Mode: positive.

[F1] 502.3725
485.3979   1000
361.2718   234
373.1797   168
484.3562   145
The ion is C27H52NO7+. This scan alone may not settle the call. Much of the strong signal is not assigned to this ion. Observed at 18.7 min.

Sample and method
Organism: Homo sapiens
MS platform: LTQ Orbitrap Velos
Study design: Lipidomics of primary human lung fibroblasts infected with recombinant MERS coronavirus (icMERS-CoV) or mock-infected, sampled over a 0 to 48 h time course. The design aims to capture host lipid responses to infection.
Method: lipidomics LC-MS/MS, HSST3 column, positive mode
Material: primary lung fibroblasts
Treatment: mock infection (control)
Time: 0 h
Project: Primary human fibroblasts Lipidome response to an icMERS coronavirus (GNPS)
